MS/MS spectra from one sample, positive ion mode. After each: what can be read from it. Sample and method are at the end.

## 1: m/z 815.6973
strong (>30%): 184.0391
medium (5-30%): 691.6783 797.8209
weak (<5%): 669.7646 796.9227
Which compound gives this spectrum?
Composition C47H96N2O6P+; not identified further. Eluted at 24.0 min.

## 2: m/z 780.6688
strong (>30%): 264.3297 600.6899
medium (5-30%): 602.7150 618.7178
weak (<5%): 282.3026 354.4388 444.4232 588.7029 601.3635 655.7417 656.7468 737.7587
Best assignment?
Composition C47H90NO7+; not identified further. This scan alone may not settle the call. Much of the strong signal is not assigned to this ion. Eluted at 24.0 min.

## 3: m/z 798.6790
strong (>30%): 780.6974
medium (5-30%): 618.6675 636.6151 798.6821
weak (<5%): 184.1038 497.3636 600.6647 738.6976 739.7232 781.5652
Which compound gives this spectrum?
Composition C47H92NO8+; not identified further. This scan alone may not settle the call. Much of the strong signal is not assigned to this ion. Eluted at 24.0 min.

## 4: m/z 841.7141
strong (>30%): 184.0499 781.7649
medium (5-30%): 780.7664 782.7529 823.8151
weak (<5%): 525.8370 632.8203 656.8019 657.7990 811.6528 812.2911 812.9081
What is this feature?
Tentative composition C49H98N2O6P+. This scan alone may not settle the call. Much of the strong signal is not assigned to this ion. Eluted at 24.2 min.

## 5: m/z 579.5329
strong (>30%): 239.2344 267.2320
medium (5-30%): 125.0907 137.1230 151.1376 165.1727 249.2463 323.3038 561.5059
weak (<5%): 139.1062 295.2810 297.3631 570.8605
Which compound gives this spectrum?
Composition C37H71O4+; not identified further. This scan alone may not settle the call. Eluted at 24.3 min.

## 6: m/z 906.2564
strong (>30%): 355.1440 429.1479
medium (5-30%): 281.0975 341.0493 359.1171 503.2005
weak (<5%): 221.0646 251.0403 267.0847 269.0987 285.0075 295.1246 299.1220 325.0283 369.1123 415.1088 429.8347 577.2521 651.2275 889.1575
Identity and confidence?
Reads as siloxane background ion. This scan alone may not settle the call. (p = 0.93). Eluted at 24.3 min.

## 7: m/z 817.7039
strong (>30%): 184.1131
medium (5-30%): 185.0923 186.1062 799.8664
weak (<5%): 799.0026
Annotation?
Tentatively the lipid SM 42:1;O2 (C47H96N2O6P, [M]+). The selected precursor is its M+2 isotope peak. (p = 0.61). Eluted at 24.4 min.

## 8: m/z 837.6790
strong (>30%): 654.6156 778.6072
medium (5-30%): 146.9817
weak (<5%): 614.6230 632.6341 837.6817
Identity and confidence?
Likely the lipid SM 42:1;O2 (C47H95N2O6P, [M+Na]+). (p = 0.83). Eluted at 24.4 min.
Peaks:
146.9817 C2H5NaO4P+
778.6072 C44H86NNaO6P+ (C3H9N lost)
837.6817 C47H95N2NaO6P+ precursor

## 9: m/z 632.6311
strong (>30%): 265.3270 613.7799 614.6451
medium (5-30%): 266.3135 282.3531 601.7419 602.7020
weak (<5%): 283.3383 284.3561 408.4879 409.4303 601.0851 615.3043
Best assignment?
Composition C42H82NO2+; not identified further. This scan alone may not settle the call. Much of the strong signal is not assigned to this ion. Eluted at 24.5 min.

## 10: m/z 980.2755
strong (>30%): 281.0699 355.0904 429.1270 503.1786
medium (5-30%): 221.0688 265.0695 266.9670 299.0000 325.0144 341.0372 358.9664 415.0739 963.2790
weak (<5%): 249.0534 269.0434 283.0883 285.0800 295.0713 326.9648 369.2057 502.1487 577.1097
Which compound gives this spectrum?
C45H51NNaO22+; most likely C45H51NO22 as [M+Na]+. No structure assigned. This scan alone may not settle the call. (p = 0.83). Eluted at 24.8 min.
Peaks:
249.0534 C16H9O3+
265.0695 C13H13O6+
299.0000 C9H8NaO10+
355.0904 C15H17NO9+•
429.1270 C33H17O+
503.1786 C40H23+

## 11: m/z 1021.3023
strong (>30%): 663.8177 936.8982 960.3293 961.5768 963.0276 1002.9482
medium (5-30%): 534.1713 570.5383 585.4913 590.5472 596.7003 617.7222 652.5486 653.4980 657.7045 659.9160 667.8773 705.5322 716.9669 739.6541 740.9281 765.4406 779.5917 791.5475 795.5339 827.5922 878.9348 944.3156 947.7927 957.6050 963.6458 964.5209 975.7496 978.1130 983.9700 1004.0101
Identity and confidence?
Tentative composition C47H54N2NaO22+. Another ion of the same compound would help confirm this. Much of the strong signal is not assigned to this ion. Eluted at 24.8 min.

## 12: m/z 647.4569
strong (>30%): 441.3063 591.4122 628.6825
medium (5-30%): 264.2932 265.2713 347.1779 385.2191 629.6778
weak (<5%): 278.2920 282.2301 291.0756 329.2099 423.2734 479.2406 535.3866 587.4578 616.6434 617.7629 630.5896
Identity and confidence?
Tentative composition C42H64O3P+. This scan alone may not settle the call. Eluted at 24.9 min.

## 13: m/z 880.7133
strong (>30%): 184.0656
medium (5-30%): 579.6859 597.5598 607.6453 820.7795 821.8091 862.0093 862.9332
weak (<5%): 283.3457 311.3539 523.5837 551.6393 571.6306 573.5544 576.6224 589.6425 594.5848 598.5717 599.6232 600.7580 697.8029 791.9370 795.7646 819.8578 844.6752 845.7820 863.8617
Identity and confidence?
Composition C52H99NO7P+; not identified further. This scan alone may not settle the call. Eluted at 24.9 min.

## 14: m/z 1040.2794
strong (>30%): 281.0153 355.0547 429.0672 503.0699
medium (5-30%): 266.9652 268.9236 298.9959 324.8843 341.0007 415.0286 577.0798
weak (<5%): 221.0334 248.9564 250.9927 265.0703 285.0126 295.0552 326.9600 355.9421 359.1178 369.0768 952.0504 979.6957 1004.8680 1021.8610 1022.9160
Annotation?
Reads as siloxane background ion. This scan alone may not settle the call. (p = 0.93). Eluted at 25.0 min.

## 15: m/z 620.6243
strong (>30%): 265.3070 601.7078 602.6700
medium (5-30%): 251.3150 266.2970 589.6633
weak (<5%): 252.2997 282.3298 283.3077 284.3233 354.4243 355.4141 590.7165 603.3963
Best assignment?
Reads as inorganic or metal-containing ion. This scan alone may not settle the call. (p = 0.78). Eluted at 25.0 min.

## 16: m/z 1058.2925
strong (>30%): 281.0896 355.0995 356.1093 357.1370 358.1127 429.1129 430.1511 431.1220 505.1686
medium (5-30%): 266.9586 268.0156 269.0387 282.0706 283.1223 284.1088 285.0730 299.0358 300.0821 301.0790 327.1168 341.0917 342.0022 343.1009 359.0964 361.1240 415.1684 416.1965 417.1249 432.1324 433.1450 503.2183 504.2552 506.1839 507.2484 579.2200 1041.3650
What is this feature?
Reads as siloxane background ion. This scan alone may not settle the call. (p = 0.93). Eluted at 25.1 min.

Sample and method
Organism: Homo sapiens
Instrument: LTQ Velos ETD
Material: blood plasma
Method: LC-MS/MS lipidomics positive mode
Clinical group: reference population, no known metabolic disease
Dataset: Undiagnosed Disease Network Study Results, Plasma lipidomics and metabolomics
